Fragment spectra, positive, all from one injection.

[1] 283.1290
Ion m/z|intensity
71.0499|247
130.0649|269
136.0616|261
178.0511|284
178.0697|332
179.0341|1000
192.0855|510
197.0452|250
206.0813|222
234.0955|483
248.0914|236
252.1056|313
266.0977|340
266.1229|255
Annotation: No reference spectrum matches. Formula: undetermined. Neutral losses: H2O + NH3 to 248.0914. Low-mass fragments fit 136.0616 C5H6N5+, 130.0649 C9H8N+. Possible markers: 136.0616 (protonated adenine), 130.0649 (indole methylene). Retention time: 283 s.

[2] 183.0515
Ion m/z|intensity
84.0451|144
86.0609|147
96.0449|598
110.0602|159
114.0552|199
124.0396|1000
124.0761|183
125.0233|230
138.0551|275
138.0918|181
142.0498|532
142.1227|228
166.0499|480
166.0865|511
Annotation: Ion formula probably C6H7N4O3+. A better scan would help confirm this. Retention time: 281 s.

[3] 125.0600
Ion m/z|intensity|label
79.0185|126|C5H3O+ (loss of C2H6O)
79.0549|1000|C6H7+ (loss of CH2O2)
81.0705|392|C6H9+ (loss of CO2)
82.0657|282|
83.0610|400|
84.0450|88|
95.0497|109|C6H7O+ (loss of CH2O)
97.0289|172|C5H5O2+ (loss of C2H4)
97.0653|295|C6H9O+ (loss of CO)
107.0495|104|C7H7O+ (loss of H2O)
107.0606|46|
108.0447|22|
125.0600|182|C7H9O2+ precursor
Annotation: C7H9O2+; most likely C7H8O2 as [M+H]+. No structure assigned. Retention time: 288 s.

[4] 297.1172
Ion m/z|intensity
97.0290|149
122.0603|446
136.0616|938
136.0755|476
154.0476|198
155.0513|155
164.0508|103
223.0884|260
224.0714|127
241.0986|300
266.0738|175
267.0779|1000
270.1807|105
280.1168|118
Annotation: The ion is C10H18N4NaO5+. This ion alone may not settle the call. Retention time: 261 s.

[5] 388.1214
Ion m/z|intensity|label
70.0660|28|C4H8N+
84.0816|23|
85.9430|21|
111.8556|23|
164.0682|237|C7H11NNaO2+
165.0866|27|
178.8762|23|
179.0819|71|
182.0788|594|C7H13NNaO3+
185.0417|36|C6H10NaO5+
226.0686|325|C8H13NNaO5+ (loss of C6H10O5)
388.1213|1000|C14H23NNaO10+ precursor
Annotation: C14H23NNaO10+; most likely C14H23NO10 as [M+Na]+. No structure assigned. Retention time: 279 s.

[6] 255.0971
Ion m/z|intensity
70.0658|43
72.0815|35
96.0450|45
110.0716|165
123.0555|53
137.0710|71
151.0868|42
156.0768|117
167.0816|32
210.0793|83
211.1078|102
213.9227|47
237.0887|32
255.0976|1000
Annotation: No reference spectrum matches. Formula: undetermined. Neutral losses: CO2 to 211.1078, C5H8O4 to 123.0555. Low-mass fragments fit 167.0816 C8H11N2O2+, 151.0868 C8H11N2O+, 137.0710 C7H9N2O+, 123.0555 C6H7N2O+, 110.0716 C5H8N3+, 96.0450 C5H6NO+. Possible markers: 110.0716 (histidine immonium). Retention time: 253 s.

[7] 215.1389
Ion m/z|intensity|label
70.0658|541|C4H8N+ (loss of C6H11NO3)
72.0815|538|C4H10N+ (loss of C6H9NO3)
84.0814|59|C5H10N+ (loss of C5H9NO3)
86.0970|270|C5H12N+ (loss of C5H7NO3)
98.0605|84|C5H8NO+ (loss of C5H11NO2)
98.9846|184|
114.0554|45|C5H8NO2+ (loss of C5H11NO)
115.0504|92|C4H7N2O2+ (loss of C6H12O)
116.0709|1000|C5H10NO2+ (loss of C5H9NO)
142.1228|40|C8H16NO+ (loss of C2H3NO2)
144.0769|176|
169.0610|70|
169.1333|55|C9H17N2O+ (loss of CH2O2)
215.1398|239|C10H19N2O3+ precursor
Annotation: Tentatively Valylproline, CC(C)C(N)C(=O)N1CCCC1C(=O)O or a related isomer (C10H18N2O3, [M+H]+). Likely class: Carboxylic acids and derivatives. Retention time: 271 s.
Ranked candidates for C10H18N2O3 [M+H]+: Valylproline, CC(C)C(N)C(=O)N1CCCC1C(=O)O: 0.35; something else: 0.65

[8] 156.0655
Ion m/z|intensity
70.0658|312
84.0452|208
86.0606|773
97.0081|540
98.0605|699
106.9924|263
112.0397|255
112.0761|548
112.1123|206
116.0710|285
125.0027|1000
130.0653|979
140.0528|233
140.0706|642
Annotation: The ion is C7H10NO3+. Retention time: 271 s.

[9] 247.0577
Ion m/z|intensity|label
70.0658|64|
75.0447|29|
86.0969|66|
88.0398|38|
98.9846|1000|H4O4P+ (loss of C6H12O4)
104.0532|165|
116.0708|262|
116.9950|29|
132.1019|40|
173.0209|317|C3H10O6P+ (loss of C3H6O2)
201.1231|36|
247.0577|44|C6H16O8P+ precursor
Annotation: [M+H]+ of C6H15O8P; best candidate, uncertain: glycero-3-phospho-(1'-glycerol), O=P(O)(OCC(O)CO)OCC(O)CO. Retention time: 265 s.
Ranked candidates for C6H15O8P [M+H]+: glycero-3-phospho-(1'-glycerol), O=P(O)(OCC(O)CO)OCC(O)CO: 0.59; bis(1,3-dihydroxypropan-2-yl) hydrogen phosphate, O=P(O)(OC(CO)CO)OC(CO)CO: 0.05; O=P(O)(OCC(O)CO)OC(CO)CO: 0.04; something else: 0.32

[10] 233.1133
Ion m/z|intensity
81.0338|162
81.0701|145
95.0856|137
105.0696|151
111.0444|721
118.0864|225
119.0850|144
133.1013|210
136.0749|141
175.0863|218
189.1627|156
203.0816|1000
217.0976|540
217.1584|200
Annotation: The ion is C9H17N2O5+. A better scan would help confirm this. Much of the strong signal is not assigned to this ion. Retention time: 275 s.

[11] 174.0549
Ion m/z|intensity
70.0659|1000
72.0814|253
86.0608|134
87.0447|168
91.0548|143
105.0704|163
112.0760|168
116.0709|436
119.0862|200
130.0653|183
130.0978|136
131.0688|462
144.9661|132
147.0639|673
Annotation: Ion formula probably C10H8NO2+. Much of the strong signal is not assigned to this ion. Retention time: 242 s.

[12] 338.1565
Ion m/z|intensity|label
86.0607|66|C4H8NO+
97.0290|28|
98.0604|28|
100.0761|21|
128.0708|109|C6H10NO2+
150.0775|1000|C6H8N5+ (loss of C7H12N2O4)
192.0881|67|C8H10N5O+ (loss of C5H10N2O3)
338.1592|153|C13H20N7O4+ precursor
Annotation: C13H20N7O4+; most likely C13H19N7O4 as [M+H]+. No structure assigned. Retention time: 292 s.

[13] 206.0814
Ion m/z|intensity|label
72.0814|151|
81.0342|157|C5H5O+ (loss of C6H7NO2)
105.0704|559|C8H9+ (loss of C3H3NO3)
107.0495|196|C7H7O+ (loss of C4H5NO2)
120.0812|138|C8H10N+ (loss of C3H2O3)
134.0965|513|C9H12N+ (loss of C2O3)
136.0371|160|
144.0807|231|C10H10N+ (loss of CH2O3)
149.0601|481|C9H9O2+ (loss of C2H3NO)
162.0914|1000|C10H12NO+ (loss of CO2)
164.0705|154|C9H10NO2+ (loss of C2H2O)
184.9558|214|
190.0869|372|
202.9400|149|
Annotation: Ion formula probably C11H12NO3+. Retention time: 272 s.

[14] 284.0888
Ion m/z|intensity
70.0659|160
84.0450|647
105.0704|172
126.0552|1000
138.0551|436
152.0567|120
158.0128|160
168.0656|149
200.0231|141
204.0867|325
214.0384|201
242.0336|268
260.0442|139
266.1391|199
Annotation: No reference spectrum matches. Tentative formulas, best first: C9H19NO7P+ 0.27. Low-mass fragments fit 168.0656 C8H10NO3+, 138.0551 C7H8NO2+, 126.0552 C6H8NO2+, 105.0704 C8H9+, 84.0450 C4H6NO+. Possible markers: 84.0450 (glutamate or glutamine fragment). Retention time: 251 s.

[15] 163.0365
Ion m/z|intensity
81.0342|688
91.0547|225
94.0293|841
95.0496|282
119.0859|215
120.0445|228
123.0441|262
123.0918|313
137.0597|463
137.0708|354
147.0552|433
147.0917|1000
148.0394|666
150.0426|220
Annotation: The ion is C7H8NaO3+. This ion alone may not settle the call. Much of the strong signal is not assigned to this ion. Retention time: 242 s.

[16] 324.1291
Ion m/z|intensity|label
85.0291|345|C4H5O2+
97.0289|369|C5H5O2+
114.0554|585|C5H8NO2+
120.0810|555|C8H10N+
127.0392|483|C6H7O3+ (loss of C6H15NO6)
132.0656|404|C5H10NO3+ (loss of C7H12O6)
136.0758|374|C8H10NO+ (loss of C4H12O8)
142.0500|933|C6H8NO3+ (loss of C6H14O6)
156.0657|851|C7H10NO3+ (loss of C5H12O6)
157.0497|788|C7H9O4+ (loss of C5H13NO5)
160.0608|352|C6H10NO4+ (loss of C6H12O5)
202.0710|510|C8H12NO5+ (loss of C4H10O4)
250.0920|345|C9H16NO7+ (loss of C3H6O2)
306.1345|1000|
Annotation: Ion formula probably C12H22NO9+. Retention time: 236 s.

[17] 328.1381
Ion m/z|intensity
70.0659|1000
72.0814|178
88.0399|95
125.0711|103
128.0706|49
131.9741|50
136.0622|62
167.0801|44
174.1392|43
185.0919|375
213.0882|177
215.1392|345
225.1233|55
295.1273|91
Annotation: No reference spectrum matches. Formula: undetermined. Low-mass fragments fit 136.0622 C5H6N5+, 125.0711 C6H9N2O+, 88.0399 C3H6NO2+, 72.0814 C4H10N+. Retention time: 265 s.

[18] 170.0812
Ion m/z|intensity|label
70.0659|216|C4H8N+ (loss of C4H4O3)
71.0499|579|C4H7O+ (loss of C4H5NO2)
72.0451|383|C3H6NO+ (loss of C5H6O2)
82.0658|167|C5H8N+ (loss of C3H4O3)
96.0812|184|C6H10N+ (loss of C2H2O3)
100.0762|344|C5H10NO+ (loss of C3H2O2)
110.0603|272|C6H8NO+ (loss of C2H4O2)
114.0553|391|C5H8NO2+ (loss of C3H4O)
124.0759|337|C7H10NO+ (loss of CH2O2)
128.0708|1000|C6H10NO2+ (loss of C2H2O)
148.0794|196|
150.0775|883|
152.0702|371|C8H10NO2+ (loss of H2O)
170.0804|668|C8H12NO3+ precursor
Annotation: C8H12NO3+; most likely C8H11NO3 as [M+H]+. No structure assigned. Retention time: 257 s.

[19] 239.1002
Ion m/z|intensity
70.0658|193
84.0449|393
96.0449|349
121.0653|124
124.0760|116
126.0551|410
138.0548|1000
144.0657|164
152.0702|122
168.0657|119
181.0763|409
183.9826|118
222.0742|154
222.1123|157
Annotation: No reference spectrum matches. Formula: undetermined. Neutral losses: NH3 to 222.0742. Low-mass fragments fit 144.0657 C6H10NO3+, 126.0551 C6H8NO2+, 124.0760 C7H10NO+, 96.0449 C5H6NO+, 84.0449 C4H6NO+. Possible markers: 84.0449 (glutamate or glutamine fragment). Retention time: 257 s.

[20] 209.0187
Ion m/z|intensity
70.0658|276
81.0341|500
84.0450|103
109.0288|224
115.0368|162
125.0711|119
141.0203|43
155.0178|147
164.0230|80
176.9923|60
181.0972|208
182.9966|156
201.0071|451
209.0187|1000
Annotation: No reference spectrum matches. Formula: undetermined. Neutral losses: CH4O to 176.9923. Low-mass fragments fit 109.0288 C6H5O2+, 84.0450 C4H6NO+. Possible markers: 84.0450 (glutamate or glutamine fragment). Retention time: 279 s.

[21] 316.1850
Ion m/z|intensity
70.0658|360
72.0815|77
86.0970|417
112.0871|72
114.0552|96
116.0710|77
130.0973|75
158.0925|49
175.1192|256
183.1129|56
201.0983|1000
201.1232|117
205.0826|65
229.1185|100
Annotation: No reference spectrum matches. Formula: undetermined. Low-mass fragments fit 130.0973 C5H12N3O+, 116.0710 C5H10NO2+, 114.0552 C5H8NO2+, 112.0871 C5H10N3+, 86.0970 C5H12N+. Possible markers: 86.0970 (leucine or isoleucine immonium). Retention time: 273 s.

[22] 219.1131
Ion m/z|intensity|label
70.0659|188|C4H8N+ (loss of C8H7NO2)
72.0815|332|C4H10N+ (loss of C8H5NO2)
86.0970|283|
105.0707|181|C8H9+ (loss of C4H6N2O2)
107.0860|222|C8H11+ (loss of C4H4N2O2)
119.0858|193|C9H11+ (loss of C3H4N2O2)
121.1016|200|C9H13+ (loss of C3H2N2O2)
145.1013|283|C11H13+ (loss of CH2N2O2)
159.1169|262|
160.0757|216|C10H10NO+ (loss of C2H5NO)
173.0708|226|C10H9N2O+ (loss of C2H6O)
201.0653|281|
201.1639|377|
219.1128|1000|C12H15N2O2+ precursor
Annotation: Ion formula probably C12H15N2O2+. This ion alone may not settle the call. Retention time: 272 s.

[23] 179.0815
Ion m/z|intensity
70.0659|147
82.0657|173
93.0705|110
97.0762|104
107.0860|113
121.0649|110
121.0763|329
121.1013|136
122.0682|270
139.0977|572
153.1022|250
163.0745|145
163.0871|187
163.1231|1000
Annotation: The ion is C9H11N2O2+. A better scan would help confirm this. Much of the strong signal is not assigned to this ion. Retention time: 287 s.

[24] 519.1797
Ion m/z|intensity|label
126.0550|15|C6H8NO2+
138.0550|65|C7H8NO2+
148.0368|20|C6H7NNaO2+
166.0480|11|C6H9NNaO3+
208.0582|26|C8H11NNaO4+
226.0686|225|C8H13NNaO5+
244.0792|133|C8H15NNaO6+
316.1004|134|C11H19NNaO8+
346.1097|37|
411.1357|14|
429.1481|93|C16H26N2NaO10+ (loss of C3H6O3)
447.1585|198|C16H28N2NaO11+ (loss of C3H4O2)
501.1678|25|
519.1796|1000|C19H32N2NaO13+ precursor
Annotation: [M+Na]+ of C19H32N2O13; best candidate, uncertain: (NAG)(NAM)-None, CC(=O)NC1C(OC2C(CO)OC(O)C(NC(C)=O)C2OC(C)C(=O)O)OC(CO)C(O)C1O. Likely class: Organooxygen compounds. Retention time: 238 s.
Ranked candidates for C19H32N2O13 [M+Na]+: (NAG)(NAM)-None, CC(=O)NC1C(OC2C(CO)OC(O)C(NC(C)=O)C2OC(C)C(=O)O)OC(CO)C(O)C1O: 0.64; CC(=O)NC(C=O)C(OC(C)C(=O)O)C(OC1OC(CO)C(O)C(O)C1NC(C)=O)C(O)CO: 0.10; beta-MurNAc-(1->4)-GlcpNAc, CC(=O)NC1C(O)OC(CO)C(OC2OC(CO)C(O)C(OC(C)C(=O)O)C2NC(C)=O)C1O: 0.03; something else: 0.23

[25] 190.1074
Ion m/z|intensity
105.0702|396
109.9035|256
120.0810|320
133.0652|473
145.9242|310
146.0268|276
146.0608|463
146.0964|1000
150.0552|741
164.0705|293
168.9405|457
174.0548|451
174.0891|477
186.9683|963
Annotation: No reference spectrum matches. Formula: undetermined. Retention time: 278 s.

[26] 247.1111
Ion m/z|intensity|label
70.0658|257|C4H8N+ (loss of C6H11NO3S)
72.0815|576|C4H10N+ (loss of C6H9NO3S)
84.0450|325|C4H6NO+ (loss of C6H13NO2S)
86.0969|34|
104.0532|643|C4H10NS+ (loss of C6H9NO3)
116.0709|1000|C5H10NO2+ (loss of C5H9NOS)
118.0865|409|C5H12NO2+ (loss of C5H7NOS)
130.0500|99|C5H8NO3+ (loss of C5H11NS)
156.1021|38|
182.0811|30|
184.0969|150|C9H14NO3+ (loss of CH5NS)
199.1077|84|C9H15N2O3+ (loss of CH4S)
230.1024|81|
247.1095|196|C10H19N2O3S+ precursor
Annotation: Tentatively Methionylproline, CSCCC(N)C(=O)N1CCCC1C(=O)O or a related isomer (C10H18N2O3S, [M+H]+). Retention time: 254 s.
Ranked candidates for C10H18N2O3S [M+H]+: Methionylproline, CSCCC(N)C(=O)N1CCCC1C(=O)O: 0.67; something else: 0.33

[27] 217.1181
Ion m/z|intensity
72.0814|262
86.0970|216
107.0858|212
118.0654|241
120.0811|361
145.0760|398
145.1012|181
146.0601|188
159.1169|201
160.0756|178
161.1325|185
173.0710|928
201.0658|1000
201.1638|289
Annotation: Ion formula probably C9H17N2O4+. Much of the strong signal is not assigned to this ion. Retention time: 260 s.

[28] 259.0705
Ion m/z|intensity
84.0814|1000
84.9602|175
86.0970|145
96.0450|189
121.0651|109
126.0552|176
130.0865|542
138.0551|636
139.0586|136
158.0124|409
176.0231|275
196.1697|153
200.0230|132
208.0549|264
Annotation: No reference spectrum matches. Formula: undetermined. Low-mass fragments fit 138.0551 C7H8NO2+, 126.0552 C6H8NO2+, 121.0651 C8H9O+, 96.0450 C5H6NO+, 84.0814 C5H10N+. Possible markers: 84.0814 (lysine or pipecolate immonium). Retention time: 258 s.

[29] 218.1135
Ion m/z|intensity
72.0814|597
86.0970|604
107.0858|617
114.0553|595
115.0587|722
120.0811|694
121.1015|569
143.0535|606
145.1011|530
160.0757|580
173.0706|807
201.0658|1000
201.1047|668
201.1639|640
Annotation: The ion is C8H16N3O4+. A better scan would help confirm this. Much of the strong signal is not assigned to this ion. Retention time: 266 s.

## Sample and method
Acquired on: Q Exactive
Study design: Streptomyces scabiei 87.22 was grown on three media (modified MYM, YMS and OBA) and extracted with ethyl acetate. Medium-only controls were run alongside cultures to separate strain metabolites from medium background.
Sample: run type: medium control; medium: modified MYM agar; extract: ethyl acetate
Project: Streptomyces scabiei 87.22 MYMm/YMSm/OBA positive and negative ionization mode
